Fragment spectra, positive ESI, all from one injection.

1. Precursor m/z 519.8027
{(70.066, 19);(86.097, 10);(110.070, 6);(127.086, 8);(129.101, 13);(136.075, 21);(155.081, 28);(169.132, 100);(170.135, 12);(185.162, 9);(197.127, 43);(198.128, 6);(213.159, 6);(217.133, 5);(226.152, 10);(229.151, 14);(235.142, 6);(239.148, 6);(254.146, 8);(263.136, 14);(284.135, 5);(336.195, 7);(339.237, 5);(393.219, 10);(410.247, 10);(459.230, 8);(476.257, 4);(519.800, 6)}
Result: Small ions: 86.097 C5H12N+, 70.066 C4H8N+. Possible markers: 70.066 (proline immonium). It comes off at 4.1 min.

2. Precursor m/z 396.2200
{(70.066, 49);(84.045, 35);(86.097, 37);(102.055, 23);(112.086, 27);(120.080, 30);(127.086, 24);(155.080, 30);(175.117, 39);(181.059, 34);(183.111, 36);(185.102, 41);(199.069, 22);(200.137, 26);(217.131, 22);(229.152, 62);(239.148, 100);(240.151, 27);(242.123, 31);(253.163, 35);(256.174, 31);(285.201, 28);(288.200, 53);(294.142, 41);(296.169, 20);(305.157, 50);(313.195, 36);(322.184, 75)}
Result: Precursor loses C3H9NO2 to 305.157. Small ions: 86.097 C5H12N+, 84.045 C4H6NO+, 70.066 C4H8N+. Possible markers: 86.097 (leucine or isoleucine immonium), 84.045 (glutamate or glutamine fragment), 70.066 (proline immonium). It comes off at 4.0 min.

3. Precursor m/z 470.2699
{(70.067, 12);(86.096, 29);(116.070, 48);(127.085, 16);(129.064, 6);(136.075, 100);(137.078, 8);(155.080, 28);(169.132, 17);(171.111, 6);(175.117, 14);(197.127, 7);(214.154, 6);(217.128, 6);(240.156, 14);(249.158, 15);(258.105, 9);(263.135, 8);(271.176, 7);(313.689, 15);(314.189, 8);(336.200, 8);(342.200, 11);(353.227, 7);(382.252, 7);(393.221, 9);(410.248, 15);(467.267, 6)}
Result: Small ions: 86.096 C5H12N+. Possible markers: 86.096 (leucine or isoleucine immonium). It comes off at 4.0 min.

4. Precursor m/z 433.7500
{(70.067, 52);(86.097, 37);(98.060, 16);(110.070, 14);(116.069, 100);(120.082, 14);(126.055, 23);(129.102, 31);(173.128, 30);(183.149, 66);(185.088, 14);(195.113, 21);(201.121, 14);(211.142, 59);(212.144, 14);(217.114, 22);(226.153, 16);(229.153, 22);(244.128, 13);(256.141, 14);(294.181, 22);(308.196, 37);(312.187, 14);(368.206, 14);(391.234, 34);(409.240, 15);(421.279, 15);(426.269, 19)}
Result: Small ions: 120.082 C8H10N+, 86.097 C5H12N+. Possible markers: 86.097 (leucine or isoleucine immonium). It comes off at 3.8 min.

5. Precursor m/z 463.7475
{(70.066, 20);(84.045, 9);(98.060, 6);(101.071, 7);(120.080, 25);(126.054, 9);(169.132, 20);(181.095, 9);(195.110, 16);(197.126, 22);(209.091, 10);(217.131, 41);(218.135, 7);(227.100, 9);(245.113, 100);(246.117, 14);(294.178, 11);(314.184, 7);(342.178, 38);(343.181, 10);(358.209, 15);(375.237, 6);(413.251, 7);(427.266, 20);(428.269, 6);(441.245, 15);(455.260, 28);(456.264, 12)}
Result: Small ions: 101.071 C4H9N2O+, 84.045 C4H6NO+. It comes off at 4.2 min.

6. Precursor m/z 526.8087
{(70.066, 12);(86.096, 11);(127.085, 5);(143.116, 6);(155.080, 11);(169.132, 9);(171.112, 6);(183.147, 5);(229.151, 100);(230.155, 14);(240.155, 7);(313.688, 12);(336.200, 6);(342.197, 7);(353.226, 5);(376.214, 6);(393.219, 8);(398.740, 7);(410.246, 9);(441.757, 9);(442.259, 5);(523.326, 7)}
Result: Small ions: 86.096 C5H12N+, 70.066 C4H8N+. It comes off at 4.3 min.

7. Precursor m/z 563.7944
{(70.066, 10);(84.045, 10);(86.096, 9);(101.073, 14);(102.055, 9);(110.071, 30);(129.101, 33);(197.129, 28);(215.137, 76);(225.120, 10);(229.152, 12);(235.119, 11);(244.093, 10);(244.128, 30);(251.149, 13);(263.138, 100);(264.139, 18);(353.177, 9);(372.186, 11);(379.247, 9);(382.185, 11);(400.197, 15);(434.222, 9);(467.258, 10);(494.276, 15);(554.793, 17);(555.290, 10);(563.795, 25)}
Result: Small ions: 110.071 C5H8N3+, 102.055 C4H8NO2+, 84.045 C4H6NO+, 70.066 C4H8N+. Possible markers: 110.071 (histidine immonium). It comes off at 3.7 min.

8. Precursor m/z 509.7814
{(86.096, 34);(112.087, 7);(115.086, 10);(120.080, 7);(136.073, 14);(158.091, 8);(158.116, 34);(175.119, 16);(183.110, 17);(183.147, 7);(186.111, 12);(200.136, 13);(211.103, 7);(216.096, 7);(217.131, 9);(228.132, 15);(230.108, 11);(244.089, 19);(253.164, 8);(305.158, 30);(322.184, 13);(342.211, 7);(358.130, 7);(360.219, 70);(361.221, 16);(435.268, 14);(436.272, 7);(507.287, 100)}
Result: Small ions: 112.087 C5H10N3+, 86.096 C5H12N+. Possible markers: 86.096 (leucine or isoleucine immonium). It comes off at 4.2 min.

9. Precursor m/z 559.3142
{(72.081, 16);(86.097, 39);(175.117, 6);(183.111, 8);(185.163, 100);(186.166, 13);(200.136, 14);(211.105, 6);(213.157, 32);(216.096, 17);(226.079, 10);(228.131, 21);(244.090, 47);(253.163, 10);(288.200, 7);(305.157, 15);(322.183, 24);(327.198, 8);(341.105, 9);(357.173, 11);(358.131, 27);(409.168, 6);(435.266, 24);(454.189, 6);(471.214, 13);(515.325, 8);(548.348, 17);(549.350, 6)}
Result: Small ions: 86.097 C5H12N+, 72.081 C4H10N+. Possible markers: 86.097 (leucine or isoleucine immonium). It comes off at 4.3 min.

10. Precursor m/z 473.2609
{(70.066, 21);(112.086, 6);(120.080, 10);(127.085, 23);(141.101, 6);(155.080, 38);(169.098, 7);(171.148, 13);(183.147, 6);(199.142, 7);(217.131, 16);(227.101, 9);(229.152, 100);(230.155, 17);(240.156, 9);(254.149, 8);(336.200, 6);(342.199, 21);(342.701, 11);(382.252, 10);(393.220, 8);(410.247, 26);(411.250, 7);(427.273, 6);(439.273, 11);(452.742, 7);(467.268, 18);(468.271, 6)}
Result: Precursor loses H2S to 439.273. Small ions: 70.066 C4H8N+. Possible markers: 70.066 (proline immonium). It comes off at 4.1 min.

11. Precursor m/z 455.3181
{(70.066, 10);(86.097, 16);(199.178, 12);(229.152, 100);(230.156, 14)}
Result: Small ions: 86.097 C5H12N+, 70.066 C4H8N+. Possible markers: 86.097 (leucine or isoleucine immonium). It comes off at 4.1 min.

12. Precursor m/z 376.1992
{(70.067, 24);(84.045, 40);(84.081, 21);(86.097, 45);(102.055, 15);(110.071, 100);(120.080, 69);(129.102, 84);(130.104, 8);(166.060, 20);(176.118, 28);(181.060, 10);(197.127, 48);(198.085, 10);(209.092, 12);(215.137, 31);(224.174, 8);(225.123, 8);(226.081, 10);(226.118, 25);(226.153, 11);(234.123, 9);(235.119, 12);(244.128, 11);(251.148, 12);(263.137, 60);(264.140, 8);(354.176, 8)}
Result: Small ions: 110.071 C5H8N3+, 102.055 C4H8NO2+, 86.097 C5H12N+, 84.081 C5H10N+, 84.045 C4H6NO+. Possible markers: 110.071 (histidine immonium), 86.097 (leucine or isoleucine immonium), 84.081 (lysine or pipecolate immonium). It comes off at 3.7 min.

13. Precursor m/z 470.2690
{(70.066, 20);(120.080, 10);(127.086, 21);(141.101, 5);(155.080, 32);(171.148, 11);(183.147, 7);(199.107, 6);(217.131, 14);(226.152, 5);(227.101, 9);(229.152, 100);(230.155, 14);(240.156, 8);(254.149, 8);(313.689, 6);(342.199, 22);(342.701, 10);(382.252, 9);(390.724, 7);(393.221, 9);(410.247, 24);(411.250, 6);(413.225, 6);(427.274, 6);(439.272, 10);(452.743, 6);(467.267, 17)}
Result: Small ions: 70.066 C4H8N+. Possible markers: 70.066 (proline immonium). It comes off at 4.1 min.

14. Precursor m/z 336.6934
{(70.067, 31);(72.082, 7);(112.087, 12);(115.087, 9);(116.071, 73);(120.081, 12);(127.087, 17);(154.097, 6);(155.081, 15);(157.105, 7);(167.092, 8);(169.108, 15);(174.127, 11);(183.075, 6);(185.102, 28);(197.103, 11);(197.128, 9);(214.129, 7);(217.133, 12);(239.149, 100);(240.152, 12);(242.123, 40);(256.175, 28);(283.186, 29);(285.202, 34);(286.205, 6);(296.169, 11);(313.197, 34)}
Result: Small ions: 120.081 C8H10N+, 116.071 C5H10NO2+, 115.087 C5H11N2O+, 112.087 C5H10N3+. It comes off at 3.5 min.

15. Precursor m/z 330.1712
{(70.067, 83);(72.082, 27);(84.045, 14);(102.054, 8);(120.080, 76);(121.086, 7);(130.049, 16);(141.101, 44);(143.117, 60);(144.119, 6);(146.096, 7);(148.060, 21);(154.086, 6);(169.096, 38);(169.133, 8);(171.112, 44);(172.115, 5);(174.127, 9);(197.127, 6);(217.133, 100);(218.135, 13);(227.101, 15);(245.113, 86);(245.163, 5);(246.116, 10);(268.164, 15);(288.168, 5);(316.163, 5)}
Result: Tentative composition C19H24NO4+. This scan alone may not settle the call. It comes off at 3.7 min.

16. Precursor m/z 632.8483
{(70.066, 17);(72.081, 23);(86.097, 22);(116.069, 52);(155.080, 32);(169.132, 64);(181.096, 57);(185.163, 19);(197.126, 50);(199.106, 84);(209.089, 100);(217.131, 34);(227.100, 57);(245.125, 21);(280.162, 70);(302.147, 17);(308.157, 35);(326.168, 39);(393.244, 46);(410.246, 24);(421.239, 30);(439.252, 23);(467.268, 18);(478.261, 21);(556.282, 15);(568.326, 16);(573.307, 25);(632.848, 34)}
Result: Small ions: 86.097 C5H12N+, 72.081 C4H10N+, 70.066 C4H8N+. Possible markers: 86.097 (leucine or isoleucine immonium), 70.066 (proline immonium). It comes off at 4.3 min.

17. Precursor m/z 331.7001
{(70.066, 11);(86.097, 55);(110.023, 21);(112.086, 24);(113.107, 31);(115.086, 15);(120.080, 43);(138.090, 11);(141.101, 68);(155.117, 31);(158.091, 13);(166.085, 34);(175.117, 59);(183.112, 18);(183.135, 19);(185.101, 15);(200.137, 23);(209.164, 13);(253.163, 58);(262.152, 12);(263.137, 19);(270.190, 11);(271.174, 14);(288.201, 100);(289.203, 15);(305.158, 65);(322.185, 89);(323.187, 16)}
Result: Small ions: 113.107 C6H13N2+, 86.097 C5H12N+. Possible markers: 86.097 (leucine or isoleucine immonium). It comes off at 4.0 min.

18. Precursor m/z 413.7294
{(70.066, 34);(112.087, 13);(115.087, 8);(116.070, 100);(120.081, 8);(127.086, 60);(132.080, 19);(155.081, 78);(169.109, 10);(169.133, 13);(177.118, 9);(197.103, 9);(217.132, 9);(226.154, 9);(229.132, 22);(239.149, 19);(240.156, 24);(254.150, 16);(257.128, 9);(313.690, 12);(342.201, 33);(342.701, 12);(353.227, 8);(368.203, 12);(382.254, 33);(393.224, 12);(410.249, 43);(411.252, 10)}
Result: Small ions: 169.109 C7H13N4O+, 120.081 C8H10N+, 116.070 C5H10NO2+, 115.087 C5H11N2O+. It comes off at 3.6 min.

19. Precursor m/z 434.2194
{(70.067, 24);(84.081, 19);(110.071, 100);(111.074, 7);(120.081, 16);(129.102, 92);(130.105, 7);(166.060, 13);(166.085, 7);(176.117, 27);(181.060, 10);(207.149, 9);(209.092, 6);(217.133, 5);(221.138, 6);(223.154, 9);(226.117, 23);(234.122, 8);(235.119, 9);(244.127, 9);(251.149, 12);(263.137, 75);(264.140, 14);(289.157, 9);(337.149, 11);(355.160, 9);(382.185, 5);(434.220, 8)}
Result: Small ions: 120.081 C8H10N+, 110.071 C5H8N3+, 84.081 C5H10N+. Possible markers: 120.081 (phenylalanine immonium), 110.071 (histidine immonium), 84.081 (lysine or pipecolate immonium). It comes off at 3.6 min.

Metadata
Source given for the study: food metagenome
Instrument: maXis
Extract: ethanol
Material: food and beverage
Method: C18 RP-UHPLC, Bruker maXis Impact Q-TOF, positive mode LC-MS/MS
Dataset: Global Foodomics dataset 3500
